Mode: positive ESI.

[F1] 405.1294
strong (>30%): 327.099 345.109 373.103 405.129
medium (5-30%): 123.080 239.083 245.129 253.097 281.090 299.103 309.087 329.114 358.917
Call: Neutral losses: C2H4O2 to 345.109. Fragment formulas: 345.109 C17H17N2O6+, 327.099 C17H15N2O5+. C19H21N2O8+; most likely C19H20N2O8 as [M+H]+. No structure assigned.

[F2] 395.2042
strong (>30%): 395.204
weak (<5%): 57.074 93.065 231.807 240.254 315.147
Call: Ion formula C19H32NaO7+; adduct and structure open. This ion alone may not settle the call.

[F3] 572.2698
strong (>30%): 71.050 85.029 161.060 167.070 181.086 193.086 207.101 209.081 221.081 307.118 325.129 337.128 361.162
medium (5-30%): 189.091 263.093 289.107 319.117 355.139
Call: Fragments: 337.128 C17H21O7+, 325.129 C16H21O7+, 209.081 C11H13O4+. Tentative composition C27H42NO12+.

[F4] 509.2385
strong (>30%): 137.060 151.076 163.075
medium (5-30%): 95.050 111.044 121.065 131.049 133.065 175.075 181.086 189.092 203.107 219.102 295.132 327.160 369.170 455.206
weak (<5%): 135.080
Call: Fragment formulas: 327.160 C20H23O4+, 163.075 C10H11O2+, 151.076 C9H11O2+, 137.060 C8H9O2+. Tentatively COc1cc(CC(CO)C(COC2OC(C)C(O)C(O)C2O)Cc2ccc(O)c(OC)c2)ccc1O or a related isomer (C26H36O10, [M+H]+).
Ranked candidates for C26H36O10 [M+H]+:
- COc1cc(CC(CO)C(COC2OC(C)C(O)C(O)C2O)Cc2ccc(O)c(OC)c2)ccc1O 0.29
- COc1cc(CC(CO)C(COC2OC(CO)C(O)CC2O)Cc2ccc(O)c(OC)c2)ccc1O 0.03
- other 0.68

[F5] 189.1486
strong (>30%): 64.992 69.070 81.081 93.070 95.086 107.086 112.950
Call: Fragments: 107.086 C8H11+, 95.086 C7H11+. C10H21O3+; most likely C10H20O3 as [M+H]+. No structure assigned.

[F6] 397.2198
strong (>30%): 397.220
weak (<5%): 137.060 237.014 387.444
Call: Tentatively Tsangane L 3-glucoside, CC1=C(CCC(C)O)C(C)(C)CC(OC2OC(CO)C(O)C(O)C2O)C1 or a related isomer (C19H34O7, [M+Na]+). Likely class: Prenol lipids. This ion alone may not settle the call.

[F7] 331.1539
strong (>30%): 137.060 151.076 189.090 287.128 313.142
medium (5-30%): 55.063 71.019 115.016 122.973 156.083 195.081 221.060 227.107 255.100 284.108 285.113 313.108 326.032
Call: Neutral losses: C2H6O to 285.113. Tentative composition C19H23O5+. The call may need more than this one scan.

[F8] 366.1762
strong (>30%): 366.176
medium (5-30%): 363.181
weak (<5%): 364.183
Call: Ion formula C15H28NO9+; adduct and structure open. A better scan would help confirm this.

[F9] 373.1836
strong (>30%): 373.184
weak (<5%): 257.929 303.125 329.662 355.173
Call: Neutral losses: H2O to 355.173. Ion formula C16H30NaO8+; adduct and structure open. This ion alone may not settle the call.

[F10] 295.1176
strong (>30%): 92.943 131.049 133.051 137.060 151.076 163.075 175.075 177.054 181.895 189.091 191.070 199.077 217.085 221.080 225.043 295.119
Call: Neutral losses: C5H8O4 to 163.075. Peaks explained: 175.075 C11H11O2+, 137.060 C8H9O2+. Tentative composition C15H19O6+.

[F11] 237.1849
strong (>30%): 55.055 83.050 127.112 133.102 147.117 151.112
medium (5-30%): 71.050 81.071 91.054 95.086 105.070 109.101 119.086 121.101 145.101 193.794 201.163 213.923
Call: Neutral losses: 2 H2O to 201.163. Peaks explained: 151.112 C10H15O+, 133.102 C10H13+, 127.112 C8H15O+. C15H25O2+; most likely C15H24O2 as [M+H]+. No structure assigned.

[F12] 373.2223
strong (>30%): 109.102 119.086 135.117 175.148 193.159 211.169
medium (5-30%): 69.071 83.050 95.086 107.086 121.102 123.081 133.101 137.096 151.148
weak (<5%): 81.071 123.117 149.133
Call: Neutral losses: C6H10O5 to 211.169, C6H12O6 to 193.159. Main product ions: 211.169 C13H23O2+, 193.159 C13H21O+, 135.117 C10H15+, 109.102 C8H13+. C19H33O7+; most likely C19H32O7 as [M+H]+. No structure assigned. Likely class: Fatty Acyls.
Ranked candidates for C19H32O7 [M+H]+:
- CC1=CC(=O)CC(C)(C)C1CCC(C)OC1OC(CO)C(O)C(O)C1O 0.12
- other 0.88

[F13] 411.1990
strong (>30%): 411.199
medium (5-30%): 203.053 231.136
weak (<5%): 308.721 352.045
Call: Neutral losses: C6H12O6 to 231.136. Assigned ions: 231.136 C13H20NaO2+, 203.053 C6H12NaO6+. C19H32NaO8+; most likely C19H32O8 as [M+Na]+. No structure assigned.
Ranked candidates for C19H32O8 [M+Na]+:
- Rehmaionoside C, CC(=O)C=CC1(O)C(C)(C)CCCC1(C)OC1OC(CO)C(O)C(O)C1O 0.09
- CC(=O)CCC1=C(C)C(OC2OC(CO)C(O)C(O)C2O)C(O)CC1(C)C 0.06
- CC(=O)CCC1=C(C)C(O)CC(OC2OC(CO)C(O)C(O)C2O)C1(C)C (in silico) 0.06
- icariside B5, CC1=CC(=O)CC(C)(C)C1(O)CCC(C)OC1OC(CO)C(O)C(O)C1O 0.05
- other 0.74

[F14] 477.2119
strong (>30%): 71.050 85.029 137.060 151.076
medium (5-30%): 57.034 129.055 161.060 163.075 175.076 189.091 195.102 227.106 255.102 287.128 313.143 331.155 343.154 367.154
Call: Neutral losses: C6H10O4 to 331.155. Fragment formulas: 151.076 C9H11O2+, 137.060 C8H9O2+, 85.029 C4H5O2+. C25H33O9+; most likely C25H32O9 as [M+H]+. No structure assigned.

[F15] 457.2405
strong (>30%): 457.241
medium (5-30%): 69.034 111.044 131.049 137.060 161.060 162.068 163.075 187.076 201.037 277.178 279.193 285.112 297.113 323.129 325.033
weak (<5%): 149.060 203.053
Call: Neutral losses: C6H12O6 to 277.178. By mass alone: 111.044 C6H7O2+. Formula: undetermined. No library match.

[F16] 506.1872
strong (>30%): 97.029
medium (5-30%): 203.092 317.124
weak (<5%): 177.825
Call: Fragment formulas: 317.124 C14H21O8+, 203.092 C9H15O5+, 97.029 C5H5O2+. Tentative composition C21H32NO13+.

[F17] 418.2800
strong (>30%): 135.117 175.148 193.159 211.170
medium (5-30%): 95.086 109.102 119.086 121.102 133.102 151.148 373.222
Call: Neutral losses: C2H7N to 373.222. Peaks explained: 211.170 C13H23O2+, 193.159 C13H21O+. C21H40NO7+; most likely C21H36O7 as [M+NH4]+. No structure assigned.

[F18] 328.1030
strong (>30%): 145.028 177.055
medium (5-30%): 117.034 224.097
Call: Assigned ions: 177.055 C10H9O3+, 145.028 C9H5O2+. Tentatively feruloyl malate, COc1cc(C=CC(=O)OC(CC(=O)O)C(=O)O)ccc1O or a related isomer (C14H14O8, [M+NH4]+). Likely class: Cinnamic acids and derivatives.
Ranked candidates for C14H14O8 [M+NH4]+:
- feruloyl malate, COc1cc(C=CC(=O)OC(CC(=O)O)C(=O)O)ccc1O 0.23
- COc1cc(C=CC(=O)OC(=O)C(O)CC(=O)O)ccc1O 0.03
- other 0.74

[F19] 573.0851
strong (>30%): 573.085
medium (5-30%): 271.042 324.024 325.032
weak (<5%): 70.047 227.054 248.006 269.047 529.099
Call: Peaks explained: 271.042 C9H12NaO8+, 227.054 C8H12NaO6+. Tentatively Quercetin 3-O-malonylglucoside, O=C(O)CC(=O)OCC1OC(Oc2c(-c3ccc(O)c(O)c3)oc3cc(O)cc(O)c3c2=O)C(O)C(O)C1O or a related isomer (C24H22O15, [M+Na]+).

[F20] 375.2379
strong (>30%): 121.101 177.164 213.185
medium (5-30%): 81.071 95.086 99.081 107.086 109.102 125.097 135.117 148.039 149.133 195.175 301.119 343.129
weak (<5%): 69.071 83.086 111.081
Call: Neutral losses: C6H10O5 to 213.185, C6H12O6 to 195.175. Peaks explained: 213.185 C13H25O2+, 177.164 C13H21+. Tentatively Tsangane L 3-glucoside, CC1=C(CCC(C)O)C(C)(C)CC(OC2OC(CO)C(O)C(O)C2O)C1 or a related isomer (C19H34O7, [M+H]+).
Ranked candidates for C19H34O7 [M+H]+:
- Tsangane L 3-glucoside, CC1=C(CCC(C)O)C(C)(C)CC(OC2OC(CO)C(O)C(O)C2O)C1 0.33
- CC1=C(CCC(C)OC2OC(CO)C(O)C(O)C2O)C(C)(C)CC(O)C1 0.12
- other 0.55

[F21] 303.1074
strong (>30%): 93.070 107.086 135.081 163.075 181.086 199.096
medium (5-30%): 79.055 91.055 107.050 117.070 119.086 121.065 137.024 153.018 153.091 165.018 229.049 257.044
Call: Assigned ions: 199.096 C10H15O4+, 181.086 C10H13O3+, 163.075 C10H11O2+, 135.081 C9H11O+, 107.086 C8H11+, 93.070 C7H9+. Tentatively 2-methylidene-3-(6-oxalooxyhexyl)butanedioic acid, C=C(C(=O)O)C(CCCCCCOC(=O)C(=O)O)C(=O)O or a related isomer (C13H18O8, [M+H]+). Likely class: Carboxylic acids and derivatives.

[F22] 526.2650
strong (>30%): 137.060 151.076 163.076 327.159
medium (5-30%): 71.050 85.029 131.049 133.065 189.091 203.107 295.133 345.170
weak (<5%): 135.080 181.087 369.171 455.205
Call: Assigned ions: 163.076 C10H11O2+, 137.060 C8H9O2+. Tentatively COc1cc(CC(CO)C(COC2OC(C)C(O)C(O)C2O)Cc2ccc(O)c(OC)c2)ccc1O or a related isomer (C26H36O10, [M+NH4]+). Likely class: Lignan glycosides.
Ranked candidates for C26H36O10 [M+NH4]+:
- COc1cc(CC(CO)C(COC2OC(C)C(O)C(O)C2O)Cc2ccc(O)c(OC)c2)ccc1O 0.28
- COc1cc(CC(CO)C(CO)Cc2ccc(OC3OC(C)C(O)C(O)C3O)c(OC)c2)ccc1O 0.07
- other 0.65

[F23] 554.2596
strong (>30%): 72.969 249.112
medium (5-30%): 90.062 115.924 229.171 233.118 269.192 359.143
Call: Fragment formulas: 249.112 C14H17O4+, 233.118 C14H17O3+. Tentative composition C27H40NO11+.
Ranked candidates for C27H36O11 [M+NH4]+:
- COc1cc(C2c3c(cc(OC)c(O)c3OC)CC(CO)C2COC2OC(C)C(O)C(O)C2O)ccc1O 0.11
- other 0.89

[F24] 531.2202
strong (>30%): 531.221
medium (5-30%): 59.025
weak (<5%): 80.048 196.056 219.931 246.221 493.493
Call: Ion formula C26H36NaO10+; adduct and structure open. This ion alone may not settle the call.

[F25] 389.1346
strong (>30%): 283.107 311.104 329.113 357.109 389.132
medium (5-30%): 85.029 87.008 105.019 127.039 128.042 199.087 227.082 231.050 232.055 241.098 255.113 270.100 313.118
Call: Neutral losses: CH4O to 357.109, C2H4O2 to 329.113, C6H10O5 to 227.082. By mass alone: 127.039 C6H7O3+, 105.019 C3H5O4+, 87.008 C3H3O3+, 85.029 C4H5O2+. Formula: undetermined. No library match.
